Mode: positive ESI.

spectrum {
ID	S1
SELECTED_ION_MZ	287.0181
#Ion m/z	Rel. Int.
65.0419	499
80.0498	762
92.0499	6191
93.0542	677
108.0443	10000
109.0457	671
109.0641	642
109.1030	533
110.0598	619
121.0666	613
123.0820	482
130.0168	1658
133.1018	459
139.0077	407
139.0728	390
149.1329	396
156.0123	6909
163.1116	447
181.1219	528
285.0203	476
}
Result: By mass alone: 80.0498 C5H6N+. Elutes at 2.8 min.

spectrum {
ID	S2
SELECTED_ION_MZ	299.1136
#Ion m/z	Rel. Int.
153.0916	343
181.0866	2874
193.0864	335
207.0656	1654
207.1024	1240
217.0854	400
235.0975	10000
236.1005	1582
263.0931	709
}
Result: Best ion formula, uncertain: C14H19O7+. Elutes at 3.3 min.
Fragment ions: m/z 207.0656 C11H11O4+ loss of C3H8O3 | m/z 207.1024 C12H15O3+ loss of C2H4O4 | m/z 217.0854 C13H13O3+ loss of CH6O4 | m/z 235.0975 C13H15O4+ loss of CH2O2 + H2O

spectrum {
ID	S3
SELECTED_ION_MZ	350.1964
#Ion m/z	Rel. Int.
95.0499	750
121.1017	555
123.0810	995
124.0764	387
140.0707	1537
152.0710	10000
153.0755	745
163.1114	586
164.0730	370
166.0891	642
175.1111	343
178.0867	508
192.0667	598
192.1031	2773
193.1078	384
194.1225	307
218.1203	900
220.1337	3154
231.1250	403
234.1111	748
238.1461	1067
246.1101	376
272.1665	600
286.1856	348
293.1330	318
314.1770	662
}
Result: C19H28NO5+; most likely C19H27NO5 as [M+H]+. No structure assigned. Elutes at 3.4 min.
Ranked candidates for C19H27NO5 [M+H]+: Cladosporiumin A, CC(C)=C1NC(=O)C(CC=CCC(C)O)(C2CC(=O)OC(C)C2)C1=O 0.43 | not listed 0.57
Fragment ions: m/z 95.0499 C6H7O+ | m/z 121.1017 C9H13+ | m/z 140.0707 C7H10NO2+ | m/z 152.0710 C8H10NO2+ | m/z 163.1114 C11H15O+ | m/z 178.0867 C10H12NO2+ | m/z 220.1337 C13H18NO2+ | m/z 234.1111 C13H16NO3+

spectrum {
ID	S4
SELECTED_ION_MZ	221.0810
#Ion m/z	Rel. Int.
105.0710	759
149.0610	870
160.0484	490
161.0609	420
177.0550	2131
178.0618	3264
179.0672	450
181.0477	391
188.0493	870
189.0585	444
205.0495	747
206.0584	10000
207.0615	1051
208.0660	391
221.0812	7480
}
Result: Likely Eugenitin, COc1cc2oc(C)cc(=O)c2c(O)c1C or a close isomer (C12H12O4, [M+H]+). Class: Benzopyrans. Elutes at 0.6 min.
Ranked candidates for C12H12O4 [M+H]+: Eugenitin, COc1cc2oc(C)cc(=O)c2c(O)c1C 0.36 | 2,6-dimethyl-5-methoxyl-7-hydroxylchromone, COc1c(C)c(O)cc2oc(C)cc(=O)c12 0.06 | Isoeugenitin, COc1cc(O)c2c(=O)cc(C)oc2c1C 0.04 | not listed 0.54
Fragment ions: m/z 177.0550 C10H9O3+ loss of C2H4O | m/z 178.0618 C10H10O3+• | m/z 205.0495 C11H9O4+ loss of CH4 | m/z 206.0584 C11H10O4+• | m/z 221.0812 C12H13O4+ precursor

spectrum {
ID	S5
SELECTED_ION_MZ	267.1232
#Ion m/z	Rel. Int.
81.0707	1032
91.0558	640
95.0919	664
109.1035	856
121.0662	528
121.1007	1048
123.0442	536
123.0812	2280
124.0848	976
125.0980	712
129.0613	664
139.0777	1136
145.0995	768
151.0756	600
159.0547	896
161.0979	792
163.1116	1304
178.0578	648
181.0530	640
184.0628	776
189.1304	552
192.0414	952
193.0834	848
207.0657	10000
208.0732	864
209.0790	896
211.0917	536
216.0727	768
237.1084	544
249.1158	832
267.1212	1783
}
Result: C14H19O5+; most likely C14H18O5 as [M+H]+. No structure assigned. Elutes at 4.0 min.
Fragment ions: m/z 81.0707 C6H9+ | m/z 121.1007 C9H13+ | m/z 151.0756 C9H11O2+ | m/z 163.1116 C11H15O+ | m/z 207.0657 C11H11O4+ loss of C3H8O | m/z 267.1212 C14H19O5+ precursor

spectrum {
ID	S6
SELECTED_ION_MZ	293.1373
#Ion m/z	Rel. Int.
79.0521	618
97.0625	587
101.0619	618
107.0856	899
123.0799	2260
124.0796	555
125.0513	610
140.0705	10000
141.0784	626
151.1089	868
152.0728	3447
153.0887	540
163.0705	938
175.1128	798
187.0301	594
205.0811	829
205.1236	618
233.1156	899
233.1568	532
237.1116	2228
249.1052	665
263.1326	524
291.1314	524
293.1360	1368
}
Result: The ion is C16H21O5+. A better scan would help confirm this. Some main peaks are unassigned, so the spectrum may be mixed. Elutes at 3.8 min.

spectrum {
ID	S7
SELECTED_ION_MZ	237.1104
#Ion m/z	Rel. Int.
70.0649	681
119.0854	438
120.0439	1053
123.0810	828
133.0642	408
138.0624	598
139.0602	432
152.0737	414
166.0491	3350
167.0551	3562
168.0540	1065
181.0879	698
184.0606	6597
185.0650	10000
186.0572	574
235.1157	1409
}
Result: Best ion formula, uncertain: C13H17O4+. A better scan would help confirm this. Some main peaks are unassigned, so the spectrum may be mixed. Elutes at 3.3 min.

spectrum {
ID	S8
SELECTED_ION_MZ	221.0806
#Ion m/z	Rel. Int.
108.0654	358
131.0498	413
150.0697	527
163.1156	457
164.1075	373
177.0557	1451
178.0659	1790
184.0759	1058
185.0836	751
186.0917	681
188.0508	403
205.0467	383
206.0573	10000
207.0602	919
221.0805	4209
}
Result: C12H13O4+; most likely C12H12O4 as [M+H]+. No structure assigned. A better scan would help confirm this. Elutes at 2.8 min.
Ranked candidates for C12H12O4 [M+H]+: Eugenitin, COc1cc2oc(C)cc(=O)c2c(O)c1C 0.18 | Isoeugenitin, COc1cc(O)c2c(=O)cc(C)oc2c1C 0.04 | not listed 0.78
Fragment ions: m/z 131.0498 C9H7O+ loss of C3H6O3 | m/z 206.0573 C11H10O4+• | m/z 221.0805 C12H13O4+ precursor

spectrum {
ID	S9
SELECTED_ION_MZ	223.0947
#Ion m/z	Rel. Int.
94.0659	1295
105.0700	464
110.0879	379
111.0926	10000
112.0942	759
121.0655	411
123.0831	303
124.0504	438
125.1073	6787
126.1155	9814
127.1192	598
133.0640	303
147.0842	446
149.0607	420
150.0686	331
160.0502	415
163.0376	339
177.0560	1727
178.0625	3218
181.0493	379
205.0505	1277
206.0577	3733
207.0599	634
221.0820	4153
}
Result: By mass alone: 111.0926 C6H11N2+, 94.0659 C6H8N+. Elutes at 2.7 min.

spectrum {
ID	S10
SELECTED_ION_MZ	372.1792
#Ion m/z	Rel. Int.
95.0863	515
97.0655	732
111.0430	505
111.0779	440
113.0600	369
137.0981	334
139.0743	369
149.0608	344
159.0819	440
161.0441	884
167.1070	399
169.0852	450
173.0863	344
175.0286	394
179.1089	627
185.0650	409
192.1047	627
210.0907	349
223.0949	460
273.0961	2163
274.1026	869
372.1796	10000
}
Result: Best ion formula, uncertain: C19H27NNaO5+. This ion alone may not settle the call. Elutes at 3.5 min.
Fragment ions: m/z 95.0863 C7H11+ | m/z 97.0655 C6H9O+ | m/z 111.0430 C6H7O2+ | m/z 111.0779 C5H12NaO+ | m/z 113.0600 C6H9O2+ | m/z 139.0743 C8H11O2+ | m/z 161.0441 C6H9O5+ | m/z 167.1070 C10H15O2+ | m/z 169.0852 C9H13O3+ | m/z 273.0961 C13H16NNaO4+• | m/z 274.1026 C13H17NNaO4+ loss of C6H10O | m/z 372.1796 C19H27NNaO5+ precursor

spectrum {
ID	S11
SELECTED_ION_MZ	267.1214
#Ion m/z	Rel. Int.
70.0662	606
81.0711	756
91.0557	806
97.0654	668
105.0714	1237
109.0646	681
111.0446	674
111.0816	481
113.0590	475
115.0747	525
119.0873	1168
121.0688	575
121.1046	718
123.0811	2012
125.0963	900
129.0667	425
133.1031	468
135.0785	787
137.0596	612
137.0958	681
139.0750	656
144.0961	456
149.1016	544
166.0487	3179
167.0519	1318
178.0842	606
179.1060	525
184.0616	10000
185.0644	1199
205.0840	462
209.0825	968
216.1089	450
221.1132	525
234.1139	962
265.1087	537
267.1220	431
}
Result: The ion is C14H19O5+. A better scan would help confirm this. Some main peaks are unassigned, so the spectrum may be mixed. Elutes at 3.2 min.

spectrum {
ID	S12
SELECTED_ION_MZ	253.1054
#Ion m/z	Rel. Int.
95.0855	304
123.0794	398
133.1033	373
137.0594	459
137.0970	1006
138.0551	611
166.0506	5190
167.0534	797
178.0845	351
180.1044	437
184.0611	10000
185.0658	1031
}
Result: Best ion formula, uncertain: C13H17O5+. A better scan would help confirm this. Some main peaks are unassigned, so the spectrum may be mixed. Elutes at 3.6 min.

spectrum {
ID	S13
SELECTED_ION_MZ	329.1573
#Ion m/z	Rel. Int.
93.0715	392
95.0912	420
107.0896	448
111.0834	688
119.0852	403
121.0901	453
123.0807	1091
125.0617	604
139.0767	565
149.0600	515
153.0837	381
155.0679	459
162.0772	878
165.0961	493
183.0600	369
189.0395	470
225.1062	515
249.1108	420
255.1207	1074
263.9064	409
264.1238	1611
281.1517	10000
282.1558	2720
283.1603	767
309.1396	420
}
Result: Mass differences fit CH4S to 281.1517. Elutes at 3.0 min.

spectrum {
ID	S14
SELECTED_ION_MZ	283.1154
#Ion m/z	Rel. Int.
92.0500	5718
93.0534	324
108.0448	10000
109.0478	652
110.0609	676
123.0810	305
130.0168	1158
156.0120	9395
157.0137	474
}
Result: By mass alone: 110.0609 C6H8NO+, 108.0448 C6H6NO+, 92.0500 C6H6N+. Elutes at 2.8 min.

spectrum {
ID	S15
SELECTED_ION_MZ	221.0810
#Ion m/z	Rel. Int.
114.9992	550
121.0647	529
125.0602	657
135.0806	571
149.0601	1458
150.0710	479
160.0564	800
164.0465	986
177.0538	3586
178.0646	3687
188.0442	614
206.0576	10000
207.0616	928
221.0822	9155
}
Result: Likely Eugenitin, COc1cc2oc(C)cc(=O)c2c(O)c1C or a close isomer (C12H12O4, [M+H]+). Class: Benzopyrans. Elutes at 2.2 min.
Ranked candidates for C12H12O4 [M+H]+: Eugenitin, COc1cc2oc(C)cc(=O)c2c(O)c1C 0.36 | 2,6-dimethyl-5-methoxyl-7-hydroxylchromone, COc1c(C)c(O)cc2oc(C)cc(=O)c12 0.06 | Isoeugenitin, COc1cc(O)c2c(=O)cc(C)oc2c1C 0.04 | not listed 0.54
Fragment ions: m/z 121.0647 C8H9O+ | m/z 125.0602 C7H9O2+ loss of C5H4O2 | m/z 135.0806 C9H11O+ loss of C3H2O3 | m/z 149.0601 C9H9O2+ loss of C3H4O2 | m/z 177.0538 C10H9O3+ loss of C2H4O | m/z 206.0576 C11H10O4+• | m/z 221.0822 C12H13O4+ precursor

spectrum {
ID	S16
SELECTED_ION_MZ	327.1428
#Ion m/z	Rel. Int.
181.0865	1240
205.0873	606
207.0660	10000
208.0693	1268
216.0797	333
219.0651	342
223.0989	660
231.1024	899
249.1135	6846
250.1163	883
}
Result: C16H23O7+; most likely C16H22O7 as [M+H]+. No structure assigned. Elutes at 4.0 min.
Fragment ions: m/z 207.0660 C11H11O4+ | m/z 231.1024 C14H15O3+ loss of C2H8O4 | m/z 249.1135 C14H17O4+ loss of C2H6O3

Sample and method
Acquired on: impact HD
Study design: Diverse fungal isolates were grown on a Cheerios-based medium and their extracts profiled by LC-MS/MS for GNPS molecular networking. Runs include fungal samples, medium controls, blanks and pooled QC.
Sample metadata: run type: blank
Project: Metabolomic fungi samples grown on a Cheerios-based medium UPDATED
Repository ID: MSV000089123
